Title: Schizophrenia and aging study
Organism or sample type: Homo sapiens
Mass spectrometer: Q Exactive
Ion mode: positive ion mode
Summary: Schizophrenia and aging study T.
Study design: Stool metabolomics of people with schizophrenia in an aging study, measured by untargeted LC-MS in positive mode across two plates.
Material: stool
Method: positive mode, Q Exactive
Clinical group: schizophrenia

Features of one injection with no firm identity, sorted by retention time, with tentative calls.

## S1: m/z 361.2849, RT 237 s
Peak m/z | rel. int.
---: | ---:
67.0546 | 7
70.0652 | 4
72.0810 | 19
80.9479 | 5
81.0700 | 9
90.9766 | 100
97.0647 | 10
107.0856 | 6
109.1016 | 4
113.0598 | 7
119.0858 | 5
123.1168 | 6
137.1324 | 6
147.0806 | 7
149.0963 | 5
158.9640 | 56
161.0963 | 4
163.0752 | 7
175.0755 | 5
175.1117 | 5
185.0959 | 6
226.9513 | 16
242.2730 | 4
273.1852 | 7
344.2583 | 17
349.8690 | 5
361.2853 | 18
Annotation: The ion is C22H37N2O2+. This scan alone may not settle the call. Some main peaks are unassigned, so the spectrum may be mixed.

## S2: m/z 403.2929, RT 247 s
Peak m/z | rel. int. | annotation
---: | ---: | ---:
60.0375 | 4 | 
64.0116 | 4 | 
69.0338 | 5 | C4H5O+
69.0702 | 5 | C5H9+
77.9852 | 4 | 
81.0701 | 5 | C6H9+
95.0855 | 6 | C7H11+
95.8740 | 4 | 
97.0646 | 8 | C6H9O+
105.0700 | 6 | C8H9+
107.0854 | 5 | C8H11+
109.0383 | 4 | 
111.0441 | 6 | C6H7O2+
113.0597 | 5 | C6H9O2+
119.0493 | 65 | C8H7O+
120.0527 | 9 | 
121.0645 | 5 | C8H9O+
121.1010 | 5 | C9H13+
123.0804 | 6 | C8H11O+
129.0914 | 7 | C7H13O2+
349.2885 | 5 | 
385.3111 | 8 | 
386.3125 | 5 | 
403.2928 | 100 | C22H40N2NaO3+ precursor
Annotation: Likely formula C22H40N2O3 ([M+Na]+, ion C22H40N2NaO3+). This ion alone may not settle the call. Confidence 0.88.

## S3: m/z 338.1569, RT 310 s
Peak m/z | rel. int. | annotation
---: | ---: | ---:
52.0534 | 6 | 
57.0702 | 12 | C4H9+
59.0341 | 6 | 
67.0545 | 11 | C5H7+
80.9480 | 8 | 
81.0700 | 18 | C6H9+
94.9274 | 7 | 
95.0854 | 22 | C7H11+
99.0928 | 7 | 
109.1014 | 8 | C8H13+
119.0491 | 10 | C8H7O+
123.1169 | 66 | C9H15+
129.0549 | 17 | C6H9O3+
169.0471 | 100 | C6H10NaO4+
170.9679 | 8 | 
177.1638 | 7 | C13H21+
187.0743 | 9 | 
291.1562 | 48 | 
292.1603 | 14 | 
292.1758 | 8 | 
298.7461 | 7 | 
338.1564 | 17 | C15H25NNaO6+ precursor
Annotation: Best ion formula, uncertain: C15H25NNaO6+. This ion alone may not settle the call. Confidence 0.76.

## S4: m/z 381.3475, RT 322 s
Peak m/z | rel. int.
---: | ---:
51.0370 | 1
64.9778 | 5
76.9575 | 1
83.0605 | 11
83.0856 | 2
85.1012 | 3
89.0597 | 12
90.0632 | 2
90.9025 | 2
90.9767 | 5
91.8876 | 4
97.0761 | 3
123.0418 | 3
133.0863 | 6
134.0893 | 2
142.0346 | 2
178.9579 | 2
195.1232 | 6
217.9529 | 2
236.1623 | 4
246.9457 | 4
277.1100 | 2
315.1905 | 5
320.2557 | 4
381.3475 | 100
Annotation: Best ion formula, uncertain: C23H45N2O2+. This ion alone may not settle the call.

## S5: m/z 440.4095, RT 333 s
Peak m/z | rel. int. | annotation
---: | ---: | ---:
57.0703 | 18 | C4H9+
62.0604 | 29 | C2H8NO+
71.0858 | 9 | C5H11+
73.0286 | 2 | 
81.0700 | 6 | C6H9+
83.0855 | 3 | 
84.0808 | 6 | C5H10N+
85.0648 | 16 | C5H9O+
85.1012 | 6 | C6H13+
87.0440 | 3 | 
89.0597 | 19 | 
90.9766 | 8 | 
95.0854 | 2 | 
102.0913 | 32 | C5H12NO+
123.1170 | 8 | C9H15+
128.1070 | 2 | 
133.0861 | 11 | 
158.9639 | 3 | 
177.1123 | 4 | 
184.1696 | 2 | 
283.2629 | 74 | C18H35O2+
284.2665 | 16 | 
300.2896 | 15 | C18H38NO2+
301.2931 | 2 | 
340.3207 | 87 | C21H42NO2+
341.3241 | 20 | 
342.3274 | 2 | 
440.4095 | 100 | C27H54NO3+ precursor
Annotation: Likely formula C27H53NO3 ([M+H]+, ion C27H54NO3+). Confidence 0.84.
Chance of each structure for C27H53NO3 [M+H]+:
  CCCCCCCCCCCCCCCC(=O)OCCN1C(C)(C)CC(O)CC1(C)C (in silico): 0.13
  other: 0.87

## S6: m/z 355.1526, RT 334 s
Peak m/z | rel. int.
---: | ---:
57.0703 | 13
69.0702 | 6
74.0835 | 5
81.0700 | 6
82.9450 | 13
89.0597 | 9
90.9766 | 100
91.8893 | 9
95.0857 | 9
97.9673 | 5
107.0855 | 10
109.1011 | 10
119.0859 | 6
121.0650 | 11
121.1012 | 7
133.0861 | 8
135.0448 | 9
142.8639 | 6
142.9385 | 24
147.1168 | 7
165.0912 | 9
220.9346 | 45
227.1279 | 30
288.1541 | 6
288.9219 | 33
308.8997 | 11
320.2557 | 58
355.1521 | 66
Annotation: Fragments with one fitting formula: 165.0912 C10H13O2+, 147.1168 C11H15+, 133.0861 C6H13O3+, 121.1012 C9H13+, 121.0650 C8H9O+, 119.0859 C9H11+, 109.1011 C8H13+, 107.0855 C8H11+, 95.0857 C7H11+, 89.0597 C4H9O2+, 81.0700 C6H9+, 69.0702 C5H9+, 57.0703 C4H9+. Formula: undetermined. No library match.

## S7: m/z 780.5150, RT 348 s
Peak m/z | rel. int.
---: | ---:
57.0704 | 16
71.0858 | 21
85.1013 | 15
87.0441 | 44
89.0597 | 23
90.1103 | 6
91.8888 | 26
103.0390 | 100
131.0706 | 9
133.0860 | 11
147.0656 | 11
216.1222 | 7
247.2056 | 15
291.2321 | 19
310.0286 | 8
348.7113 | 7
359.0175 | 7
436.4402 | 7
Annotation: Fragments with one fitting formula: 147.0656 C6H11O4+, 133.0860 C6H13O3+, 131.0706 C6H11O3+, 103.0390 C4H7O3+, 89.0597 C4H9O2+, 87.0441 C4H7O2+, 85.1013 C6H13+, 71.0858 C5H11+, 57.0704 C4H9+. Often a marker: 89.0597 (polyethylene glycol unit); isomers are possible. Formula: undetermined. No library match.

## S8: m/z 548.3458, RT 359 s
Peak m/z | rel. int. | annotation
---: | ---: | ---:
57.0703 | 25 | C4H9+
65.0283 | 2 | 
71.0858 | 20 | C5H11+
73.0650 | 7 | C4H9O+
73.9452 | 2 | 
85.1012 | 15 | C6H13+
87.0440 | 3 | 
89.0597 | 100 | C4H9O2+
89.9519 | 2 | 
90.0631 | 6 | 
90.9767 | 7 | 
97.1012 | 5 | C7H13+
99.1165 | 3 | 
111.1168 | 3 | 
133.0860 | 43 | C6H13O3+
161.1176 | 2 | 
177.1122 | 11 | C8H17O4+
231.2108 | 3 | 
239.1487 | 3 | 
257.2477 | 7 | C16H33O2+
283.1751 | 9 | C12H27O7+
345.2374 | 79 | 
346.2408 | 9 | 
353.2624 | 3 | 
384.7397 | 3 | 
413.2238 | 4 | 
451.3629 | 31 | C24H51O7+ (H3NO3S lost)
452.3647 | 9 | 
Annotation: [M+NH4]+ of C24H50O10S; a weak lead is CCCCCCCCCCCCOCCOCCOCCOCCOCCOCCOS(=O)(=O)O or something close to it. This scan alone may not settle the call. Confidence 0.53.
Chance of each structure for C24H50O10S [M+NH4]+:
  CCCCCCCCCCCCOCCOCCOCCOCCOCCOCCOS(=O)(=O)O: 0.53
  other: 0.47

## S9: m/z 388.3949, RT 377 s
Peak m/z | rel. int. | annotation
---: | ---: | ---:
58.0656 | 24 | C3H8N+
72.9483 | 3 | 
76.0341 | 3 | 
91.0542 | 54 | C7H7+
91.8891 | 3 | 
92.0575 | 3 | 
94.9565 | 3 | 
95.0856 | 3 | C7H11+
97.0648 | 4 | 
184.8892 | 20 | 
221.8577 | 3 | 
252.8763 | 8 | 
280.8257 | 3 | 
296.3310 | 16 | C20H42N+ (C7H8 lost)
301.2548 | 4 | 
388.3936 | 100 | C27H50N+ precursor
Annotation: [M]+ of C27H50N; probably N-Benzyldimethylstearyl ammonium, CCCCCCCCCCCCCCCCCC[N+](C)(C)Cc1ccccc1 or a near isomer. Likely class: Benzene and substituted derivatives. This scan alone may not settle the call. Confidence 0.89.
Chance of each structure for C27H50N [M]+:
  N-Benzyldimethylstearyl ammonium, CCCCCCCCCCCCCCCCCC[N+](C)(C)Cc1ccccc1: 0.89
  other: 0.11

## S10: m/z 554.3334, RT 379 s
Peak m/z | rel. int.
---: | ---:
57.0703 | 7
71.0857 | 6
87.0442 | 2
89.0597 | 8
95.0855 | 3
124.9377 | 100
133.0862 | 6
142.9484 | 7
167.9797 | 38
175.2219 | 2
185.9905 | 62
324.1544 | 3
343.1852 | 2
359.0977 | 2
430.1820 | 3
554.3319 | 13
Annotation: Fragments with one fitting formula: 133.0862 C6H13O3+, 89.0597 C4H9O2+, 71.0857 C5H11+, 57.0703 C4H9+. Formula: undetermined. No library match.

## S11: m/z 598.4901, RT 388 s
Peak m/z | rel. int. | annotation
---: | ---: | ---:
57.0703 | 30 | C4H9+
69.0702 | 7 | C5H9+
71.0518 | 5 | 
71.0857 | 33 | C5H11+
83.0855 | 8 | C6H11+
85.1013 | 30 | C6H13+
85.8933 | 5 | 
89.0597 | 100 | 
95.0853 | 10 | C7H11+
120.9526 | 6 | 
133.0861 | 52 | 
177.1126 | 14 | 
194.1361 | 6 | 
318.0750 | 6 | 
345.8051 | 6 | 
440.8310 | 7 | 
Annotation: [M+NH4]+ of C31H64O9; a weak lead is CCCCCCCCCCCCCCCOCCOCCOCCOCCOCCOCCOCCOCCO or something close to it. Likely class: Organooxygen compounds. Confidence 0.62.
Chance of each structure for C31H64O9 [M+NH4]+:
  CCCCCCCCCCCCCCCOCCOCCOCCOCCOCCOCCOCCOCCO: 0.62
  other: 0.38

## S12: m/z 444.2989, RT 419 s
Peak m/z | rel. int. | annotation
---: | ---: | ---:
55.0548 | 8 | C4H7+
57.0703 | 25 | C4H9+
59.0608 | 24 | 
69.0702 | 17 | C5H9+
71.0858 | 23 | C5H11+
81.0701 | 14 | C6H9+
83.0858 | 13 | C6H11+
85.1014 | 14 | C6H13+
89.0597 | 100 | C4H9O2+
90.9768 | 7 | 
91.8877 | 8 | 
95.0857 | 14 | C7H11+
97.1013 | 14 | C7H13+
99.0441 | 6 | C5H7O2+
107.0859 | 8 | C8H11+
109.1014 | 13 | C8H13+
123.0807 | 6 | C8H11O+
123.1172 | 9 | C9H15+
133.0862 | 31 | C6H13O3+
149.0964 | 9 | C10H13O+
151.0965 | 62 | C6H15O4+
165.0911 | 85 | C10H13O2+
191.1069 | 7 | C12H15O2+
205.1225 | 6 | C13H17O2+
287.2004 | 6 | 
347.3156 | 44 | C20H43O4+ (H3NO3S lost)
348.3192 | 8 | 
427.3587 | 7 | 
Annotation: Best ion formula, uncertain: C20H46NO7S+. Confidence 0.58.
Chance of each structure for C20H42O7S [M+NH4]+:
  2-[2-(2-tetradecoxyethoxy)ethoxy]ethyl hydrogen sulfate, CCCCCCCCCCCCCCOCCOCCOCCOS(=O)(=O)O: 0.38
  other: 0.62

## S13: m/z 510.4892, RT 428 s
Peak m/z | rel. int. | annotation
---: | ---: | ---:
57.0703 | 3 | 
67.0544 | 3 | 
69.0701 | 5 | C5H9+
77.0787 | 3 | 
81.0700 | 3 | 
82.0652 | 8 | C5H8N+
89.0597 | 9 | 
93.0699 | 4 | 
95.0857 | 4 | 
97.1014 | 4 | 
99.0441 | 3 | 
101.9168 | 3 | 
121.1013 | 5 | C9H13+
123.1166 | 4 | C9H15+
135.1526 | 3 | 
224.2370 | 5 | C15H30N+
236.2371 | 100 | C16H30N+
237.2410 | 21 | 
252.2683 | 5 | C17H34N+
254.2475 | 9 | C16H32NO+
256.2627 | 4 | C16H34NO+
264.2684 | 54 | C18H34N+
265.2714 | 11 | 
268.2632 | 6 | C17H34NO+
272.2854 | 4 | 
311.8679 | 3 | 
421.9284 | 3 | 
502.7392 | 4 | 
Annotation: A weak lead: Cer 32:1;O2, C32H63NO3, [M+H]+. Confidence 0.58.

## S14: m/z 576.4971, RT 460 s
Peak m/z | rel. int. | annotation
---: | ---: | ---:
57.0704 | 6 | C4H9+
59.0495 | 14 | C3H7O+
67.0545 | 12 | C5H7+
69.0701 | 10 | C5H9+
81.0700 | 18 | C6H9+
83.0855 | 14 | C6H11+
91.8875 | 13 | 
91.8899 | 9 | 
95.0854 | 19 | C7H11+
97.0649 | 8 | C6H9O+
97.1011 | 9 | C7H13+
107.0855 | 10 | C8H11+
109.1013 | 6 | C8H13+
121.1014 | 14 | C9H13+
131.0860 | 8 | C10H11+
135.1168 | 8 | C10H15+
147.1172 | 9 | C11H15+
148.1199 | 7 | 
173.1324 | 7 | C13H17+
318.1538 | 6 | 
400.3607 | 8 | 
420.0864 | 7 | 
443.2794 | 7 | 
506.8433 | 8 | 
576.4966 | 100 | C34H67NNaO4+ precursor
Annotation: A weak lead: Cer 34:1;O3, C34H67NO4, [M+Na]+. This ion alone may not settle the call. Confidence 0.65.

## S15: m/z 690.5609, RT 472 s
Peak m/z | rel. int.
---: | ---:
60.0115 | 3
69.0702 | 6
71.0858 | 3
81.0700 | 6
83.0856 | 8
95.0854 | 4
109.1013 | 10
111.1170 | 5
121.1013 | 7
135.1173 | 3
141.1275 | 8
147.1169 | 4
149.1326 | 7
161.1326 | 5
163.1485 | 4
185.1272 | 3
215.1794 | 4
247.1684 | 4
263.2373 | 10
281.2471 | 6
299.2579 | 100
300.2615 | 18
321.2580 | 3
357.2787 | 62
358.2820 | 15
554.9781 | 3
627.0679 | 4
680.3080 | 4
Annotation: Fragments with one fitting formula: 149.1326 C11H17+, 141.1275 C9H17O+, 121.1013 C9H13+, 109.1013 C8H13+, 83.0856 C6H11+, 81.0700 C6H9+, 69.0702 C5H9+. Formula: undetermined. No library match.

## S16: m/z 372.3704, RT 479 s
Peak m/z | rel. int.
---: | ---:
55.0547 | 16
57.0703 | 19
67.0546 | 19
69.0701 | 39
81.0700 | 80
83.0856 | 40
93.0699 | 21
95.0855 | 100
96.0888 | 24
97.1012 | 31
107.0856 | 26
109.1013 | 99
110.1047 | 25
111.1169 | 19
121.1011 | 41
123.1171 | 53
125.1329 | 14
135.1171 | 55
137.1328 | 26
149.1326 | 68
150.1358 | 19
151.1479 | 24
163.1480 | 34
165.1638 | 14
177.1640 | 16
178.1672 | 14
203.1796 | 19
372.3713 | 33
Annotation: The ion is C27H47+. The selected precursor is its M+1 isotope peak. Confidence 0.91.

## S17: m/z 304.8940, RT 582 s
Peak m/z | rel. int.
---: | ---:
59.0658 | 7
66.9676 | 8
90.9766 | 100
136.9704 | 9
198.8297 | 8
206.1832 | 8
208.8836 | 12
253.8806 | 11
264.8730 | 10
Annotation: Reads as inorganic or metal-containing ion. Confidence 0.80.
